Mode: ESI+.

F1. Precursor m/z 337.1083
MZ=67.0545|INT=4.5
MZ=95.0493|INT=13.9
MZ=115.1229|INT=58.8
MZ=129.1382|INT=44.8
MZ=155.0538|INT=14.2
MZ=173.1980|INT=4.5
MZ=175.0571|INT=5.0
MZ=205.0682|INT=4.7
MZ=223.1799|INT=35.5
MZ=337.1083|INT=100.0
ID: Best ion formula, uncertain: C11H22NaO10+. Another ion of the same compound would help confirm this. Much of the strong signal is not assigned to this ion. RT 1.8 min.

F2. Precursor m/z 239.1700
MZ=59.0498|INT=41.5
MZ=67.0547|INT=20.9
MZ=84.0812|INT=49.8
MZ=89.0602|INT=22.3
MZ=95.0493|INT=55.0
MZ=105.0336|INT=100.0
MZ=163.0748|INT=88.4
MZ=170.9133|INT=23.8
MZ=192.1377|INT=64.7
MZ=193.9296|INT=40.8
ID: Formula: undetermined. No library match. RT 2.3 min.

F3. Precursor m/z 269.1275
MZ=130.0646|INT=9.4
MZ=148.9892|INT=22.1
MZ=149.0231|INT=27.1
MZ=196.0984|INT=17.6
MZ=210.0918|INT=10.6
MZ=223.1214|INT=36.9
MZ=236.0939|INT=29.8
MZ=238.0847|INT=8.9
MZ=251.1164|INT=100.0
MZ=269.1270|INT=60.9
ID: Likely formula C16H16N2O2 ([M+H]+, ion C16H17N2O2+). RT 6.1 min.
Ranked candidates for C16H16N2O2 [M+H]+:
- 14% Rugulovasine B, CNC1Cc2c[nH]c3cccc(c23)C12C=C(C)C(=O)O2
- 14% CC1=CC2(O)c3cccc4[nH]cc(c34)CC2N(C)C1=O
- 3% CN1CC(C(=O)O)=CC2c3cccc4[nH]cc(c34)CC21
- 69% not listed
Assigned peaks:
- 130.0646 = C9H8N+
- 196.0984 = C13H12N2+•
- 210.0918 = C14H12NO+
- 236.0939 = C15H12N2O+•
- 251.1164 = C16H15N2O+
- 269.1270 = C16H17N2O2+ (precursor)

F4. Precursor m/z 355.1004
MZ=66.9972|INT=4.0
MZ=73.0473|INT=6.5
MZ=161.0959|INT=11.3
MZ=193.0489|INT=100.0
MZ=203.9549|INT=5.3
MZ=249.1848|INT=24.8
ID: Likely formula C16H18O9 ([M+H]+, ion C16H19O9+). RT 6.9 min.
Ranked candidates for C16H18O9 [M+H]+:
- 30% Scopolin, COc1cc2ccc(=O)oc2cc1OC1OC(CO)C(O)C(O)C1O
- 70% not listed
Assigned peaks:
- 161.0959 = C11H13O+
- 193.0489 = C10H9O4+

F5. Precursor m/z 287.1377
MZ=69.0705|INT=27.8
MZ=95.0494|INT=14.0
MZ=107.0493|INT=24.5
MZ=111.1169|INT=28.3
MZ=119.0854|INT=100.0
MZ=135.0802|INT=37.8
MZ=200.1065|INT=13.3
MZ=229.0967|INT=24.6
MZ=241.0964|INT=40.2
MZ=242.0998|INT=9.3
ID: Likely formula C16H18N2O3 ([M+H]+, ion C16H19N2O3+). RT 7.4 min.
Assigned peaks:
- 69.0705 = C5H9+
- 95.0494 = C6H7O+
- 107.0493 = C7H7O+
- 111.1169 = C8H15+
- 119.0854 = C9H11+
- 135.0802 = C9H11O+
- 200.1065 = C13H14NO+
- 229.0967 = C13H13N2O2+
- 241.0964 = C14H13N2O2+

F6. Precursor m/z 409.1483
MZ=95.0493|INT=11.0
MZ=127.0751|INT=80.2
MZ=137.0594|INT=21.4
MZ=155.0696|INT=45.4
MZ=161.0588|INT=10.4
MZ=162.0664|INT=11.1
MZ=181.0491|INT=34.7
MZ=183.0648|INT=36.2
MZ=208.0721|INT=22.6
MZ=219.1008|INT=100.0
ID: Likely formula C20H24O9 ([M+H]+, ion C20H25O9+). RT 7.9 min.
Assigned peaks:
- 95.0493 = C6H7O+
- 127.0751 = C7H11O2+
- 137.0594 = C8H9O2+
- 155.0696 = C8H11O3+
- 161.0588 = C10H9O2+
- 162.0664 = C10H10O2+•
- 181.0491 = C9H9O4+
- 183.0648 = C9H11O4+
- 208.0721 = C11H12O4+•
- 219.1008 = C13H15O3+

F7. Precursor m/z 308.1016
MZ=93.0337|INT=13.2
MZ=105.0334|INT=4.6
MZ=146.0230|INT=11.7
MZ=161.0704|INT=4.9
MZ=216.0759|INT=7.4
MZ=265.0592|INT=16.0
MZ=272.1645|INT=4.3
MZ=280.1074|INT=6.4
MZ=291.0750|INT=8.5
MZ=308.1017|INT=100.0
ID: Likely formula C17H13N3O3 ([M+H]+, ion C17H14N3O3+). Class: Pyrimidodiazepines. RT 8.0 min.
Ranked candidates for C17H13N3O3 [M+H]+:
- 44% Circumdatin L, CC1NC(=O)c2ccccc2-n2c1nc1c(c2=O)C=CC=CO1
- 15% Circumdatin C, CC1NC(=O)c2cc(O)ccc2-n2c1nc1ccccc1c2=O
- 8% Circumdatin G, CC1N=C(O)c2ccccc2-n2c1nc1c(O)cccc1c2=O
- 33% not listed
Assigned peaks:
- 93.0337 = C6H5O+
- 105.0334 = C7H5O+
- 161.0704 = C9H9N2O+
- 216.0759 = C11H10N3O2+
- 265.0592 = C15H9N2O3+
- 280.1074 = C16H14N3O2+
- 291.0750 = C17H11N2O3+
- 308.1017 = C17H14N3O3+ (precursor)

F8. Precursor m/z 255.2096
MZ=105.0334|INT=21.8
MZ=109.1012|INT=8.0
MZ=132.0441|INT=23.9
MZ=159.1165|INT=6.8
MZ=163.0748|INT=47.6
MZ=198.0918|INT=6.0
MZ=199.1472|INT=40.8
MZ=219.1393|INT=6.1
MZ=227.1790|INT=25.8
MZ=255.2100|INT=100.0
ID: Best ion formula, uncertain: C19H27+. May be an in-source fragment. RT 8.1 min.

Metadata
Listed for the study as a whole: Bacteria, Fungi
Mass spectrometer: Q Exactive Plus
Preparation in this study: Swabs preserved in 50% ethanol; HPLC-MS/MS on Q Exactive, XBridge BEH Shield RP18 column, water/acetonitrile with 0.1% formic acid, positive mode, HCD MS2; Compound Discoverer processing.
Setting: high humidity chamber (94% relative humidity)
Material: building material coupon swab
Dataset: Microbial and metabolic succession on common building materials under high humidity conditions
